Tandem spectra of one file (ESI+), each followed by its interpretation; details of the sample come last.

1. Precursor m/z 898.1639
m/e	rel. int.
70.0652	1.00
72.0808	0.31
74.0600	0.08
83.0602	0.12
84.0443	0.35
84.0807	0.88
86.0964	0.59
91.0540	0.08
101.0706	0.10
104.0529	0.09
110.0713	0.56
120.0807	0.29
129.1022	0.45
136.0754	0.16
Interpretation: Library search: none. Formula: undetermined. Small ions: 136.0754 C8H10NO+, 129.1022 C6H13N2O+, 120.0807 C8H10N+, 110.0713 C5H8N3+, 101.0706 C4H9N2O+, 91.0540 C7H7+, 86.0964 C5H12N+, 84.0807 C5H10N+, 84.0443 C4H6NO+, 83.0602 C4H7N2+, 74.0600 C3H8NO+, 72.0808 C4H10N+, 70.0652 C4H8N+. Often a marker: 136.0754 (tyrosine immonium), 120.0807 (phenylalanine immonium), 110.0713 (histidine immonium); isomers are possible. RT 6.2 min.

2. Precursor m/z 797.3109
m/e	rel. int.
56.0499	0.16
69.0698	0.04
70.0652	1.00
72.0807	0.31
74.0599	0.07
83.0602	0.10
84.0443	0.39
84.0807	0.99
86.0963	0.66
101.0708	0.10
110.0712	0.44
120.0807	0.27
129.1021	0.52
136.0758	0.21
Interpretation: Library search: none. Formula: undetermined. Small ions: 136.0758 C8H10NO+, 129.1021 C6H13N2O+, 120.0807 C8H10N+, 110.0712 C5H8N3+, 101.0708 C4H9N2O+, 86.0963 C5H12N+, 84.0807 C5H10N+, 84.0443 C4H6NO+, 83.0602 C4H7N2+, 74.0599 C3H8NO+, 72.0807 C4H10N+, 70.0652 C4H8N+, 56.0499 C3H6N+. Often a marker: 136.0758 (tyrosine immonium), 120.0807 (phenylalanine immonium), 110.0712 (histidine immonium); isomers are possible. RT 6.2 min.

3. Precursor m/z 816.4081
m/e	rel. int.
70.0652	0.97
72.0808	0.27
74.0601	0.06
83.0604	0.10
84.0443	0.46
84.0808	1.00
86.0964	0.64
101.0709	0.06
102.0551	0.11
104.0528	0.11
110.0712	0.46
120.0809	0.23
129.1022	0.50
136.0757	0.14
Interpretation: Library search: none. Formula: undetermined. Small ions: 136.0757 C8H10NO+, 129.1022 C6H13N2O+, 120.0809 C8H10N+, 110.0712 C5H8N3+, 102.0551 C4H8NO2+, 101.0709 C4H9N2O+, 86.0964 C5H12N+, 84.0808 C5H10N+, 84.0443 C4H6NO+, 83.0604 C4H7N2+, 74.0601 C3H8NO+, 72.0808 C4H10N+, 70.0652 C4H8N+. Often a marker: 120.0809 (phenylalanine immonium), 110.0712 (histidine immonium), 86.0964 (leucine or isoleucine immonium); isomers are possible. RT 6.2 min.

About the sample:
MS platform: Q Exactive
Preparation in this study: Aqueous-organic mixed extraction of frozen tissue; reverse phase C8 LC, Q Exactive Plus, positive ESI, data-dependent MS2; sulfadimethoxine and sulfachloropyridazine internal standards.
Sample: run type: pooled QC; method: reverse phase C8, positive ESI, Q Exactive Plus, ddMS2
Project: Mice GIMap Large-Intestine Positive
MassIVE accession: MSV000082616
